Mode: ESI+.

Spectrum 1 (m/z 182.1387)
mz 89.0598 intens 25 (C4H9O2+ (loss of C3H11NO2))
mz 103.0754 intens 100 (C5H11O2+ from *CCOCCOC)
mz 133.0859 intens 13 (C6H13O3+ (loss of CH7NO))
mz 165.1122 intens 30 (C7H17O4+ (loss of NH3))
[M+NH4]+ of C7H16O4, probably Triethylene glycol monomethyl ether, COCCOCCOCCO. Class: Organooxygen compounds. (p = 0.80). tR 127 s.
Structure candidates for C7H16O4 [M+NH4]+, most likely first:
  Triethylene glycol monomethyl ether, COCCOCCOCCO: 0.80
  other: 0.20

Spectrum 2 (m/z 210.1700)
mz 87.0442 intens 79 (C4H7O2+)
mz 89.0598 intens 70 (C4H9O2+)
mz 103.0754 intens 93 (C5H11O2+)
mz 107.0704 intens 100 (C4H11O3+)
mz 131.0703 intens 25
mz 165.1124 intens 64 (C7H17O4+ (loss of C2H7N))
mz 175.0964 intens 9
mz 187.0277 intens 20
mz 192.1025 intens 14
mz 192.1379 intens 11
Ion formula probably C9H24NO4+. (p = 0.64). tR 128 s.

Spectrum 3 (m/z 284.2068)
mz 89.0597 intens 61 (C4H9O2+)
mz 133.0858 intens 55 (C6H13O3+)
mz 151.0965 intens 6 (C6H15O4+)
mz 177.1116 intens 6
mz 231.1380 intens 5
mz 239.1488 intens 100 (C10H23O6+ (loss of C2H7N))
mz 249.1123 intens 10
mz 249.1490 intens 8
mz 267.1228 intens 8
mz 267.1601 intens 5
Likely formula C12H26O6 ([M+NH4]+, ion C12H30NO6+). Class: Organooxygen compounds. (p = 0.87). tR 128 s.
Structure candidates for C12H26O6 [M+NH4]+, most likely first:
  3,6,9,12,15-Pentaoxaheptadecan-1-ol, CCOCCOCCOCCOCCOCCO: 0.41
  other: 0.59

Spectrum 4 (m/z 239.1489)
mz 75.1000 intens 4
mz 89.0598 intens 100 (C4H9O2+)
mz 95.0492 intens 3
mz 105.0335 intens 23 (C7H5O+)
mz 107.0705 intens 3
mz 133.0859 intens 42 (C6H13O3+)
mz 151.0964 intens 4
mz 163.0754 intens 21
mz 177.1126 intens 3
mz 239.1487 intens 8 (C10H23O6+ (precursor))
Tentatively pentaethylene glycol, OCCOCCOCCOCCOCCO (C10H22O6, [M+H]+). Class: Organooxygen compounds. (p = 0.64). tR 129 s.
Structure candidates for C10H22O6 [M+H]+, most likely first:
  pentaethylene glycol, OCCOCCOCCOCCOCCO: 0.64
  other: 0.36

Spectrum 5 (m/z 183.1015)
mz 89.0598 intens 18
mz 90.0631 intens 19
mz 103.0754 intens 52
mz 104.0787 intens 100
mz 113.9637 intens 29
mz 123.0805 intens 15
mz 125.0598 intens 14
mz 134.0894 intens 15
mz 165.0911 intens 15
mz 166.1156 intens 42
Likely formula C10H14O3 ([M+H]+, ion C10H15O3+). Some main peaks are unassigned, so the spectrum may be mixed. tR 130 s.

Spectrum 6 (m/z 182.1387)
mz 89.0597 intens 24 (C4H9O2+ (loss of C3H11NO2))
mz 103.0753 intens 100 (C5H11O2+ from *CCOCCOC)
mz 133.0859 intens 12 (C6H13O3+ (loss of CH7NO))
mz 165.1122 intens 29 (C7H17O4+ (loss of NH3))
[M+NH4]+ of C7H16O4, probably Triethylene glycol monomethyl ether, COCCOCCOCCO. Class: Organooxygen compounds. (p = 0.80). tR 132 s.
Structure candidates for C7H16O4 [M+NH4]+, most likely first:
  Triethylene glycol monomethyl ether, COCCOCCOCCO: 0.80
  other: 0.20

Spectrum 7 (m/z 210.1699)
mz 87.0442 intens 48 (C4H7O2+)
mz 89.0598 intens 68 (C4H9O2+)
mz 103.0754 intens 100 (C5H11O2+)
mz 107.0703 intens 100 (C4H11O3+)
mz 131.0705 intens 15
mz 133.0859 intens 12 (C6H13O3+ (loss of C3H11NO))
mz 150.0917 intens 9
mz 165.1122 intens 66 (C7H17O4+ (loss of C2H7N))
mz 187.0281 intens 22
mz 192.1029 intens 11
Ion formula probably C9H24NO4+. (p = 0.68). tR 133 s.

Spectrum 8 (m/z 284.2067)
mz 89.0598 intens 61 (C4H9O2+)
mz 99.0443 intens 5 (C5H7O2+)
mz 103.0390 intens 9 (C4H7O3+)
mz 133.0860 intens 58 (C6H13O3+)
mz 177.1122 intens 7
mz 195.1227 intens 5 (C8H19O5+ (loss of C4H11NO))
mz 239.1491 intens 100 (C10H23O6+ (loss of C2H7N))
mz 249.1130 intens 6
mz 249.1487 intens 8
mz 267.1233 intens 9
Likely formula C12H26O6 ([M+NH4]+, ion C12H30NO6+). Class: Organooxygen compounds. (p = 0.88). tR 134 s.
Structure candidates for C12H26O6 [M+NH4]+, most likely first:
  3,6,9,12,15-Pentaoxaheptadecan-1-ol, CCOCCOCCOCCOCCOCCO: 0.41
  other: 0.59

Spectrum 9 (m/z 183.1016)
mz 95.0856 intens 31 (C7H11+ (loss of C3H4O3))
mz 99.0441 intens 43 (C5H7O2+ (loss of C5H8O))
mz 103.0754 intens 54 (C5H11O2+ (loss of C5H4O))
mz 104.0787 intens 100
mz 113.9638 intens 97
mz 123.0805 intens 58 (C8H11O+ (loss of C2H4O2))
mz 125.0598 intens 42 (C7H9O2+ (loss of C3H6O))
mz 137.0962 intens 41 (C9H13O+ (loss of CH2O2))
mz 165.0912 intens 58 (C10H13O2+ (loss of H2O))
mz 166.1156 intens 46
Likely formula C10H14O3 ([M+H]+, ion C10H15O3+). (p = 0.95). tR 135 s.

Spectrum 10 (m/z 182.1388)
mz 89.0598 intens 26 (C4H9O2+ (loss of C3H11NO2))
mz 103.0754 intens 100 (C5H11O2+ from *CCOCCOC)
mz 133.0860 intens 12 (C6H13O3+ (loss of CH7NO))
mz 140.0706 intens 2
mz 165.1123 intens 30 (C7H17O4+ (loss of NH3))
[M+NH4]+ of C7H16O4, probably Triethylene glycol monomethyl ether, COCCOCCOCCO. Class: Organooxygen compounds. (p = 0.80). tR 137 s.
Structure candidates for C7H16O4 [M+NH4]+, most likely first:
  Triethylene glycol monomethyl ether, COCCOCCOCCO: 0.80
  other: 0.20

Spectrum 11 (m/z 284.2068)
mz 89.0599 intens 63 (C4H9O2+)
mz 99.0441 intens 8 (C5H7O2+)
mz 103.0390 intens 13 (C4H7O3+)
mz 133.0859 intens 60 (C6H13O3+)
mz 151.0966 intens 6 (C6H15O4+)
mz 177.1124 intens 6
mz 239.1490 intens 100 (C10H23O6+ (loss of C2H7N))
mz 249.1128 intens 6
mz 249.1486 intens 7
mz 267.1241 intens 5
Tentatively 3,6,9,12,15-Pentaoxaheptadecan-1-ol, CCOCCOCCOCCOCCOCCO (C12H26O6, [M+NH4]+). Class: Organooxygen compounds. (p = 0.52). tR 139 s.
Structure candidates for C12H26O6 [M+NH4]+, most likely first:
  3,6,9,12,15-Pentaoxaheptadecan-1-ol, CCOCCOCCOCCOCCOCCO: 0.52
  other: 0.48

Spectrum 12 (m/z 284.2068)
mz 89.0598 intens 57 (C4H9O2+)
mz 99.0443 intens 6 (C5H7O2+)
mz 103.0391 intens 6 (C4H7O3+)
mz 117.0544 intens 5 (C5H9O3+)
mz 133.0860 intens 51 (C6H13O3+)
mz 177.1122 intens 8
mz 195.1221 intens 5 (C8H19O5+ (loss of C4H11NO))
mz 239.1490 intens 100 (C10H23O6+ (loss of C2H7N))
mz 249.1490 intens 3
mz 267.1219 intens 5
Tentatively 3,6,9,12,15-Pentaoxaheptadecan-1-ol, CCOCCOCCOCCOCCOCCO (C12H26O6, [M+NH4]+). Class: Organooxygen compounds. (p = 0.53). tR 145 s.
Structure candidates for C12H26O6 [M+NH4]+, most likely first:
  3,6,9,12,15-Pentaoxaheptadecan-1-ol, CCOCCOCCOCCOCCOCCO: 0.53
  other: 0.47

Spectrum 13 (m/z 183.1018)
mz 93.0701 intens 24 (C7H9+ (loss of C3H6O3))
mz 95.0856 intens 35 (C7H11+ (loss of C3H4O3))
mz 99.0441 intens 40 (C5H7O2+ (loss of C5H8O))
mz 113.9638 intens 100
mz 123.0805 intens 62 (C8H11O+ (loss of C2H4O2))
mz 125.0598 intens 42 (C7H9O2+ (loss of C3H6O))
mz 131.9743 intens 27
mz 137.0962 intens 40 (C9H13O+ (loss of CH2O2))
mz 165.0911 intens 57 (C10H13O2+ (loss of H2O))
mz 183.1009 intens 50 (C10H15O3+ (precursor))
Likely formula C10H14O3 ([M+H]+, ion C10H15O3+). (p = 0.83). tR 147 s.

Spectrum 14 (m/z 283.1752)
mz 89.0598 intens 100 (C4H9O2+ from *CCOCCO)
mz 95.0857 intens 6 (C7H11+)
mz 99.0441 intens 11 (C5H7O2+)
mz 107.0858 intens 6 (C8H11+)
mz 133.0860 intens 45 (C6H13O3+ from *CCOCCOCCO)
mz 159.1174 intens 6
mz 177.1127 intens 10 (C8H17O4+ from *CCOCCOCCOCCO)
mz 205.1231 intens 6
mz 265.1443 intens 10
mz 283.1750 intens 11 (C12H27O7+ (precursor))
[M+H]+ of C12H26O7, probably Hexaethylene glycol, OCCOCCOCCOCCOCCOCCO. (p = 0.82). tR 150 s.
Structure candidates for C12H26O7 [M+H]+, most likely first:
  Hexaethylene glycol, OCCOCCOCCOCCOCCOCCO: 0.82
  other: 0.18

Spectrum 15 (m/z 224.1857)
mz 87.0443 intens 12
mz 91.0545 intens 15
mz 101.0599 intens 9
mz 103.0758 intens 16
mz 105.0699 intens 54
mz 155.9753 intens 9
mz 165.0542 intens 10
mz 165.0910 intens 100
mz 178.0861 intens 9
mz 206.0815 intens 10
Likely formula C10H22O4 ([M+NH4]+, ion C10H26NO4+). tR 152 s.

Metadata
Source given for the study: environmental samples
Acquired on: Q Exactive
Study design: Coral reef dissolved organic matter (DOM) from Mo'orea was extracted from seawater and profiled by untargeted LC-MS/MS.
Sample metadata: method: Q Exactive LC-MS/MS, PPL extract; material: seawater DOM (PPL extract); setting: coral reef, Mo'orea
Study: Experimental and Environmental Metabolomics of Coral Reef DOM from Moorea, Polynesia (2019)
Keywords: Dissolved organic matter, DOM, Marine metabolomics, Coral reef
